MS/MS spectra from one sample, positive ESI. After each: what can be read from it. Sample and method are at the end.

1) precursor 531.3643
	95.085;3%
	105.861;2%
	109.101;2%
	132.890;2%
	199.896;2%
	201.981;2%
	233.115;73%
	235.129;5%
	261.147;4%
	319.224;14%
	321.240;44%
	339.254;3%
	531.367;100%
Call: Best ion formula, uncertain: C27H56KO7+. This ion alone may not settle the call. RT 7.6 min.

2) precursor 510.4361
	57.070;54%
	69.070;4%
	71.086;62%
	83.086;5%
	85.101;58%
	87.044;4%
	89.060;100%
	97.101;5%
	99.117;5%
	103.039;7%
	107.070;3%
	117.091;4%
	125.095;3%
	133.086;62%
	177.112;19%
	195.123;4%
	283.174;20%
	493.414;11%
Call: Tentatively CCCCCCCCCCCCCCCOCCOCCOCCOCCOCCOCCO or a related isomer (C27H56O7, [M+NH4]+). Likely class: Organooxygen compounds. RT 7.6 min.
Candidates for C27H56O7 [M+NH4]+, with the chance of each: CCCCCCCCCCCCCCCOCCOCCOCCOCCOCCOCCO (36%); CCCCCCCCCCCCOCCOCCOCCOCCOCCOCCOC(C)C (5%); not listed (59%)
Annotated peaks: 57.070 = C4H9+; 69.070 = C5H9+; 71.086 = C5H11+; 83.086 = C6H11+; 85.101 = C6H13+; 97.101 = C7H13+; 99.117 = C7H15+; 103.039 = C4H7O3+; 195.123 = C8H19O5+; 283.174 = C12H27O7+

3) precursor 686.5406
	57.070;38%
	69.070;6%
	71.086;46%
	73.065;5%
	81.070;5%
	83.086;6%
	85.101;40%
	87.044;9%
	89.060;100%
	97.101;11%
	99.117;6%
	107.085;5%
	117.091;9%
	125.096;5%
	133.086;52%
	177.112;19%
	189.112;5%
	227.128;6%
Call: Tentatively CCCCCCCCCCCCCCCOCCOCCOCCOCCOCCOCCOCCOCCOCCOCCO or a related isomer (C35H72O11, [M+NH4]+). Likely class: Organooxygen compounds. RT 7.6 min.
Candidates for C35H72O11 [M+NH4]+, with the chance of each: CCCCCCCCCCCCCCCOCCOCCOCCOCCOCCOCCOCCOCCOCCOCCO (31%); not listed (69%)
Annotated peaks: 57.070 = C4H9+; 69.070 = C5H9+; 71.086 = C5H11+; 73.065 = C4H9O+; 81.070 = C6H9+; 83.086 = C6H11+; 85.101 = C6H13+; 87.044 = C4H7O2+; 89.060 = C4H9O2+; 97.101 = C7H13+; 99.117 = C7H15+; 107.085 = C8H11+; 117.091 = C6H13O2+; 125.096 = C8H13O+; 133.086 = C6H13O3+; 177.112 = C8H17O4+; 189.112 = C9H17O4+; 227.128 = C12H19O4+

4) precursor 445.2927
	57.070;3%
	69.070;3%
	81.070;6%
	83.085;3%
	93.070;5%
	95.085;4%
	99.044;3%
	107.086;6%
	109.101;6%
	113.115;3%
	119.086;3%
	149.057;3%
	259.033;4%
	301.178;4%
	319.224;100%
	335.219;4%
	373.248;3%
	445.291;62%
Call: Best ion formula, uncertain: C25H42NaO5+. RT 7.6 min.
Annotated peaks: 81.070 = C6H9+; 93.070 = C7H9+; 107.086 = C8H11+; 109.101 = C8H13+; 319.224 = C18H32NaO3+; 335.219 = C18H32NaO4+; 445.291 = C25H42NaO5+ (precursor)

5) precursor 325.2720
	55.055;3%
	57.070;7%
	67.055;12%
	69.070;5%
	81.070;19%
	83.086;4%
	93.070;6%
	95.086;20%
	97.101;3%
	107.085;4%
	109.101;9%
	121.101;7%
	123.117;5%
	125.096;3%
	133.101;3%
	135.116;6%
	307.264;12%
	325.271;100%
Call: Low-mass fragments fit 135.116 C10H15+, 125.096 C8H13O+, 123.117 C9H15+, 121.101 C9H13+, 109.101 C8H13+, 107.085 C8H11+, 97.101 C7H13+, 95.086 C7H11+, 93.070 C7H9+, 83.086 C6H11+, 81.070 C6H9+, 69.070 C5H9+, 67.055 C5H7+. RT 7.5 min.

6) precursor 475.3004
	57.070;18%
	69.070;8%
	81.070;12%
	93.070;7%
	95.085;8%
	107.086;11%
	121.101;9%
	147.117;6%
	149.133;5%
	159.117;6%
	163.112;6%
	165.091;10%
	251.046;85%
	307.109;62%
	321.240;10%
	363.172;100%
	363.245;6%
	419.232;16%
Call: Low-mass fragments fit 165.091 C10H13O2+, 163.112 C11H15O+, 159.117 C12H15+, 149.133 C11H17+, 147.117 C11H15+, 121.101 C9H13+, 107.086 C8H11+, 95.085 C7H11+, 93.070 C7H9+, 81.070 C6H9+, 69.070 C5H9+. RT 7.6 min.

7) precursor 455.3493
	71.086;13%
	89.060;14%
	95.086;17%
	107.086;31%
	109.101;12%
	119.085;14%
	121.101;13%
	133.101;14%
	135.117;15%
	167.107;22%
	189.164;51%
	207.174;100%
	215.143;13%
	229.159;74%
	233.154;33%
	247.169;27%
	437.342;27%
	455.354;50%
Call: Low-mass fragments fit 167.107 C10H15O2+, 135.117 C10H15+, 133.101 C10H13+, 121.101 C9H13+, 119.085 C9H11+, 109.101 C8H13+, 107.086 C8H11+, 95.086 C7H11+, 89.060 C4H9O2+, 71.086 C5H11+. Ranked ion formulas (unconfirmed): C25H47N2O5+ (95% of fragment height); C28H48NaO3+ (95% of fragment height). RT 7.4 min.

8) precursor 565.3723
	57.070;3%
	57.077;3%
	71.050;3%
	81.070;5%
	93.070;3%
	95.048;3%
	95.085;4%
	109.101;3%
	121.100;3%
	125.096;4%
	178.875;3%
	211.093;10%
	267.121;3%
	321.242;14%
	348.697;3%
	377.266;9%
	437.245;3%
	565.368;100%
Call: Low-mass fragments fit 125.096 C8H13O+, 109.101 C8H13+, 95.085 C7H11+, 93.070 C7H9+, 81.070 C6H9+, 71.050 C4H7O+, 57.070 C4H9+. RT 7.6 min.

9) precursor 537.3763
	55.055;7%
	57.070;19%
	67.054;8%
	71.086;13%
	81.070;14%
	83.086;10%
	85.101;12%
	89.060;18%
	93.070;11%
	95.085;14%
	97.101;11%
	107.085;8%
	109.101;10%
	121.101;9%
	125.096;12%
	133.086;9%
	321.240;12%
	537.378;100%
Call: Low-mass fragments fit 133.086 C6H13O3+, 125.096 C8H13O+, 121.101 C9H13+, 109.101 C8H13+, 107.085 C8H11+, 97.101 C7H13+, 95.085 C7H11+, 93.070 C7H9+, 89.060 C4H9O2+, 85.101 C6H13+, 83.086 C6H11+, 81.070 C6H9+, 71.086 C5H11+, 67.054 C5H7+, 57.070 C4H9+, 55.055 C4H7+. Commonly read as 133.086 (polyethylene glycol unit), 89.060 (polyethylene glycol unit), though other structures fit. Ranked ion formulas (unconfirmed): C29H54NaO7+ (96% of fragment height). RT 7.6 min.

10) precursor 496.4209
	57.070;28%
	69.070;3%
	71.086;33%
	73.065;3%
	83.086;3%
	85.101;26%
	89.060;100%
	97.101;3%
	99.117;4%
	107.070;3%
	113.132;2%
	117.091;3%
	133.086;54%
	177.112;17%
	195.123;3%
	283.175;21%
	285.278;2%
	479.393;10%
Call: Tentatively 3,6,9,12,15,18-Hexaoxadotriacontan-1-ol, CCCCCCCCCCCCCCOCCOCCOCCOCCOCCOCCO or a related isomer (C26H54O7, [M+NH4]+). Likely class: Organooxygen compounds. RT 7.7 min.
Candidates for C26H54O7 [M+NH4]+, with the chance of each: 3,6,9,12,15,18-Hexaoxadotriacontan-1-ol, CCCCCCCCCCCCCCOCCOCCOCCOCCOCCOCCO (58%); not listed (42%)
Annotated peaks: 57.070 = C4H9+; 71.086 = C5H11+; 85.101 = C6H13+; 99.117 = C7H15+; 283.175 = C12H27O7+; 479.393 = C26H55O7+ (loss of NH3)

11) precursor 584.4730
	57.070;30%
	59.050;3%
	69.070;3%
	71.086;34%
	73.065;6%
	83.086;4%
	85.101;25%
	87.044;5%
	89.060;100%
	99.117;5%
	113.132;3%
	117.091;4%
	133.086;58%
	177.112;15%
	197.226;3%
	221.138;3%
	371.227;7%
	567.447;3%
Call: Tentatively CCCCCCCCCCCCCCOCCOCCOCCOCCOCCOCCOCCOCCO or a related isomer (C30H62O9, [M+NH4]+). Likely class: Organooxygen compounds. RT 7.6 min.
Candidates for C30H62O9 [M+NH4]+, with the chance of each: CCCCCCCCCCCCCCOCCOCCOCCOCCOCCOCCOCCOCCO (50%); not listed (50%)
Annotated peaks: 57.070 = C4H9+; 71.086 = C5H11+; 73.065 = C4H9O+; 83.086 = C6H11+; 85.101 = C6H13+; 87.044 = C4H7O2+; 89.060 = C4H9O2+; 99.117 = C7H15+; 117.091 = C6H13O2+; 133.086 = C6H13O3+; 177.112 = C8H17O4+; 371.227 = C16H35O9+

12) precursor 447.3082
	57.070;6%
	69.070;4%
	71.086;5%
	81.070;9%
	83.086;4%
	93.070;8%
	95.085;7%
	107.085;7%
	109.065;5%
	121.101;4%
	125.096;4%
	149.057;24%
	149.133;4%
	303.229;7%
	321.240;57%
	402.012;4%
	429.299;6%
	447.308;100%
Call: Ion C25H44NaO5+, likely [M+Na]+ of C25H44O5; structure open. RT 7.5 min.
Annotated peaks: 57.070 = C4H9+; 69.070 = C5H9+; 71.086 = C5H11+; 81.070 = C6H9+; 83.086 = C6H11+; 93.070 = C7H9+; 95.085 = C7H11+; 107.085 = C8H11+; 109.065 = C7H9O+; 121.101 = C9H13+; 125.096 = C8H13O+; 149.057 = C7H10NaO2+; 149.133 = C11H17+; 303.229 = C18H32NaO2+; 321.240 = C18H34NaO3+; 429.299 = C25H42NaO4+ (loss of H2O); 447.308 = C25H44NaO5+ (precursor)

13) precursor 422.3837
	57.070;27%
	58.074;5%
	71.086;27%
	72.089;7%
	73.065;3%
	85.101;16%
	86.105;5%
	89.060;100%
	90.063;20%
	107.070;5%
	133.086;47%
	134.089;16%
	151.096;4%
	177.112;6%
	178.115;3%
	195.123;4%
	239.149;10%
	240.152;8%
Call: Tentatively 2-[2-[2-(2-pentadecoxyethoxy)ethoxy]ethoxy]ethanol, CCCCCCCCCCCCCCCOCCOCCOCCOCCO or a related isomer (C23H48O5, [M+NH4]+). Likely class: Organooxygen compounds. RT 7.4 min.
Candidates for C23H48O5 [M+NH4]+, with the chance of each: 2-[2-[2-(2-pentadecoxyethoxy)ethoxy]ethoxy]ethanol, CCCCCCCCCCCCCCCOCCOCCOCCOCCO (60%); not listed (40%)
Annotated peaks: 57.070 = C4H9+; 71.086 = C5H11+; 85.101 = C6H13+; 107.070 = C4H11O3+; 151.096 = C6H15O4+; 195.123 = C8H19O5+

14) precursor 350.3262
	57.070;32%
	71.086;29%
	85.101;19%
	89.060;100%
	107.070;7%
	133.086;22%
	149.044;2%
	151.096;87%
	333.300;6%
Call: Tentatively 2-[2-(2-tridecoxyethoxy)ethoxy]ethanol, CCCCCCCCCCCCCOCCOCCOCCO or a related isomer (C19H40O4, [M+NH4]+). Likely class: Organooxygen compounds. RT 7.5 min.
Candidates for C19H40O4 [M+NH4]+, with the chance of each: 2-[2-(2-tridecoxyethoxy)ethoxy]ethanol, CCCCCCCCCCCCCOCCOCCOCCO (59%); 2-[2-[2-(11-methyldodecoxy)ethoxy]ethoxy]ethanol, CC(C)CCCCCCCCCCOCCOCCOCCO (7%); not listed (34%)
Annotated peaks: 57.070 = C4H9+; 71.086 = C5H11+; 85.101 = C6H13+; 107.070 = C4H11O3+; 151.096 = C6H15O4+; 333.300 = C19H41O4+ (loss of NH3)

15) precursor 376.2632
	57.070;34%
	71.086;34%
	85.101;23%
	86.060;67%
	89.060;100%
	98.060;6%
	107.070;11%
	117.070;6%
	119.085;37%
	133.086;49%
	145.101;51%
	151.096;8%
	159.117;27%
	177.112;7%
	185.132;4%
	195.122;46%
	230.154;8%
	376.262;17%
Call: Best ion formula, uncertain: C26H34NO+. This scan alone may not settle the call. RT 7.5 min.
Annotated peaks: 57.070 = C4H9+; 71.086 = C5H11+; 85.101 = C6H13+; 86.060 = C4H8NO+; 98.060 = C5H8NO+; 117.070 = C9H9+; 119.085 = C9H11+; 145.101 = C11H13+; 159.117 = C12H15+; 230.154 = C15H20NO+; 376.262 = C26H34NO+ (precursor)

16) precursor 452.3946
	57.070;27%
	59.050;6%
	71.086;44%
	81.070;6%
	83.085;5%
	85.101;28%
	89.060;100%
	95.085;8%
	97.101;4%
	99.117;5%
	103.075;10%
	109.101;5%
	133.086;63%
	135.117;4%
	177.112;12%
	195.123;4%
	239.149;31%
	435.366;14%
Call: Tentatively CCCCCCCCCCCCCCOCCOCCOCCOCCOCCO or a related isomer (C24H50O6, [M+NH4]+). Likely class: Organooxygen compounds. RT 7.7 min.
Candidates for C24H50O6 [M+NH4]+, with the chance of each: CCCCCCCCCCCCCCOCCOCCOCCOCCOCCO (54%); not listed (46%)
Annotated peaks: 57.070 = C4H9+; 59.050 = C3H7O+; 71.086 = C5H11+; 81.070 = C6H9+; 83.085 = C6H11+; 85.101 = C6H13+; 95.085 = C7H11+; 97.101 = C7H13+; 99.117 = C7H15+; 103.075 = C5H11O2+; 109.101 = C8H13+; 135.117 = C10H15+; 239.149 = C10H23O6+

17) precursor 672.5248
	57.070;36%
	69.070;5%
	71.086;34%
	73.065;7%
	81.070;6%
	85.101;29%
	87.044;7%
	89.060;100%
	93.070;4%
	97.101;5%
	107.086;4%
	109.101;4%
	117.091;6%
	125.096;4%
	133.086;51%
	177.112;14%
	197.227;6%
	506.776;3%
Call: Tentatively CCCCCCCCCCCCCCOCCOCCOCCOCCOCCOCCOCCOCCOCCOCCO or a related isomer (C34H70O11, [M+NH4]+). Likely class: Organooxygen compounds. RT 7.6 min.
Candidates for C34H70O11 [M+NH4]+, with the chance of each: CCCCCCCCCCCCCCOCCOCCOCCOCCOCCOCCOCCOCCOCCOCCO (59%); not listed (41%)
Annotated peaks: 57.070 = C4H9+; 69.070 = C5H9+; 71.086 = C5H11+; 73.065 = C4H9O+; 81.070 = C6H9+; 85.101 = C6H13+; 87.044 = C4H7O2+; 89.060 = C4H9O2+; 97.101 = C7H13+; 107.086 = C8H11+; 109.101 = C8H13+; 117.091 = C6H13O2+; 133.086 = C6H13O3+; 177.112 = C8H17O4+; 197.227 = C14H29+

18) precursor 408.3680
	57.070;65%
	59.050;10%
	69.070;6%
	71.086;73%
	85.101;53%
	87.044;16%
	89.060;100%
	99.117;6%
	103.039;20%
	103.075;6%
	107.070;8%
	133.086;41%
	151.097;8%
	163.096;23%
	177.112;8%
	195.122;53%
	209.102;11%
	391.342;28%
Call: Tentatively 2-[2-[2-(2-tetradecoxyethoxy)ethoxy]ethoxy]ethanol, CCCCCCCCCCCCCCOCCOCCOCCOCCO or a related isomer (C22H46O5, [M+NH4]+). Likely class: Organooxygen compounds. RT 7.4 min.
Candidates for C22H46O5 [M+NH4]+, with the chance of each: 2-[2-[2-(2-tetradecoxyethoxy)ethoxy]ethoxy]ethanol, CCCCCCCCCCCCCCOCCOCCOCCOCCO (20%); not listed (80%)
Annotated peaks: 57.070 = C4H9+; 59.050 = C3H7O+; 69.070 = C5H9+; 71.086 = C5H11+; 85.101 = C6H13+; 87.044 = C4H7O2+; 99.117 = C7H15+; 103.039 = C4H7O3+; 103.075 = C5H11O2+; 107.070 = C4H11O3+; 151.097 = C6H15O4+; 163.096 = C7H15O4+; 195.122 = C8H19O5+; 391.342 = C22H47O5+ (loss of NH3)

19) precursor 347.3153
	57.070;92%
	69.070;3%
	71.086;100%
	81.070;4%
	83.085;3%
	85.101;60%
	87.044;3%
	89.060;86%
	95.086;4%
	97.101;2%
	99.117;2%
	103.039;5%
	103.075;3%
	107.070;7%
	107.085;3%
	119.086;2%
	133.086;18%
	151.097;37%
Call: [M+H]+ of C20H42O4; probably 2-[2-(2-tetradecoxyethoxy)ethoxy]ethanol, CCCCCCCCCCCCCCOCCOCCOCCO or a near isomer. Likely class: Organooxygen compounds. RT 7.4 min.
Candidates for C20H42O4 [M+H]+, with the chance of each: 2-[2-(2-tetradecoxyethoxy)ethoxy]ethanol, CCCCCCCCCCCCCCOCCOCCOCCO (70%); not listed (30%)
Annotated peaks: 57.070 = C4H9+; 71.086 = C5H11+; 81.070 = C6H9+; 85.101 = C6H13+; 95.086 = C7H11+; 103.039 = C4H7O3+; 107.070 = C4H11O3+; 151.097 = C6H15O4+

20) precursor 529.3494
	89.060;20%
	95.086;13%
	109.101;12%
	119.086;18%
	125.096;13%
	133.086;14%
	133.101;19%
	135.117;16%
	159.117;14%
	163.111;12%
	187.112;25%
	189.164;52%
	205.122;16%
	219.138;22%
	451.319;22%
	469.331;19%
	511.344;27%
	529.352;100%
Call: Best ion formula, uncertain: C30H50NaO6+. This ion alone may not settle the call. RT 7.5 min.
Annotated peaks: 95.086 = C7H11+; 109.101 = C8H13+; 119.086 = C9H11+; 125.096 = C8H13O+; 133.101 = C10H13+; 135.117 = C10H15+; 159.117 = C12H15+; 163.111 = C11H15O+; 187.112 = C13H15O+; 189.164 = C14H21+; 205.122 = C13H17O2+; 219.138 = C14H19O2+; 451.319 = C28H44NaO3+ (loss of C2H6O3); 469.331 = C30H45O4+ (loss of H5NaO2); 529.352 = C30H50NaO6+ (precursor)

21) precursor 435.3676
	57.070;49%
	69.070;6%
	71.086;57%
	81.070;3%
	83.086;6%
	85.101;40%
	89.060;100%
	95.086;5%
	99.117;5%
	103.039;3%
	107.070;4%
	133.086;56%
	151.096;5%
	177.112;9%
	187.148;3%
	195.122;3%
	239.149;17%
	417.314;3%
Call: Tentatively CCCCCCCCCCCCCCOCCOCCOCCOCCOCCO or a related isomer (C24H50O6, [M+H]+). Likely class: Organooxygen compounds. RT 7.4 min.
Candidates for C24H50O6 [M+H]+, with the chance of each: CCCCCCCCCCCCCCOCCOCCOCCOCCOCCO (53%); not listed (47%)
Annotated peaks: 57.070 = C4H9+; 69.070 = C5H9+; 71.086 = C5H11+; 83.086 = C6H11+; 85.101 = C6H13+; 95.086 = C7H11+; 99.117 = C7H15+; 151.096 = C6H15O4+; 239.149 = C10H23O6+

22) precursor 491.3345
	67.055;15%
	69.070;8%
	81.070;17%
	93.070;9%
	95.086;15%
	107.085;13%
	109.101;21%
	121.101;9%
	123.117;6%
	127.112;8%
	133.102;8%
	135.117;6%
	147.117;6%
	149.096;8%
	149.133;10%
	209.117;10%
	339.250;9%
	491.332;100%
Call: Low-mass fragments fit 149.133 C11H17+, 149.096 C10H13O+, 135.117 C10H15+, 133.102 C10H13+, 127.112 C8H15O+, 123.117 C9H15+, 121.101 C9H13+, 109.101 C8H13+, 107.085 C8H11+, 95.086 C7H11+, 93.070 C7H9+, 81.070 C6H9+, 69.070 C5H9+, 67.055 C5H7+. Ranked ion formulas (unconfirmed): C27H48NaO6+ (92% of fragment height). RT 7.5 min.

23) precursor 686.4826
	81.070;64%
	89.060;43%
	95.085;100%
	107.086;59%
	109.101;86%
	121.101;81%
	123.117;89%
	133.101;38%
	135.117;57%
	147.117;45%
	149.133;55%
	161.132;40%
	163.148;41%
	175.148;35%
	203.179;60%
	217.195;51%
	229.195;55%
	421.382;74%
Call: Ranked ion formulas (unconfirmed): C37H68NO10+ (94% of fragment height). Top candidate: [M+NH4]+ of C37H64O10. Under C37H68NO10+: main product ions: 229.195 C17H25+, 217.195 C16H25+, 203.179 C15H23+, 175.148 C13H19+, 163.148 C12H19+, 161.132 C12H17+, 149.133 C11H17+, 147.117 C11H15+, 135.117 C10H15+, 133.101 C10H13+, 123.117 C9H15+, 121.101 C9H13+, 109.101 C8H13+, 107.086 C8H11+, 95.085 C7H11+, 81.070 C6H9+. RT 7.6 min.

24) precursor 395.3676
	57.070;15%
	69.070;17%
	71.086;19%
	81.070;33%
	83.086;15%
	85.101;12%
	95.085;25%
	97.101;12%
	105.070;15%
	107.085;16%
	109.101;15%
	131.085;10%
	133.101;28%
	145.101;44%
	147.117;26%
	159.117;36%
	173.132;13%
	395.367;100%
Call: Ion C29H47+, likely [M+H-2H2O]+ of C29H50O2; structure open. Likely class: Steroids and steroid derivatives. RT 7.6 min.
Annotated peaks: 57.070 = C4H9+; 69.070 = C5H9+; 71.086 = C5H11+; 81.070 = C6H9+; 83.086 = C6H11+; 85.101 = C6H13+; 95.085 = C7H11+; 97.101 = C7H13+; 105.070 = C8H9+; 107.085 = C8H11+; 109.101 = C8H13+; 131.085 = C10H11+; 133.101 = C10H13+; 145.101 = C11H13+; 147.117 = C11H15+; 159.117 = C12H15+; 173.132 = C13H17+; 395.367 = C29H47+ (precursor)

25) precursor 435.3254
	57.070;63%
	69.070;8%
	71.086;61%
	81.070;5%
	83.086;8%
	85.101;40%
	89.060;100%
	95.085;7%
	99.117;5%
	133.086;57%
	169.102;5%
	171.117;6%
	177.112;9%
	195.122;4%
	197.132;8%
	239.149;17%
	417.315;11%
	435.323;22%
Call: Best ion formula, uncertain: C30H43O2+. This scan alone may not settle the call. RT 7.5 min.
Annotated peaks: 57.070 = C4H9+; 69.070 = C5H9+; 71.086 = C5H11+; 81.070 = C6H9+; 83.086 = C6H11+; 85.101 = C6H13+; 95.085 = C7H11+; 99.117 = C7H15+; 169.102 = C13H13+; 171.117 = C13H15+; 197.132 = C15H17+; 417.315 = C30H41O+ (loss of H2O); 435.323 = C30H43O2+ (precursor)

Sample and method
Source given for the study: environmental samples
Instrument: Q Exactive
Method: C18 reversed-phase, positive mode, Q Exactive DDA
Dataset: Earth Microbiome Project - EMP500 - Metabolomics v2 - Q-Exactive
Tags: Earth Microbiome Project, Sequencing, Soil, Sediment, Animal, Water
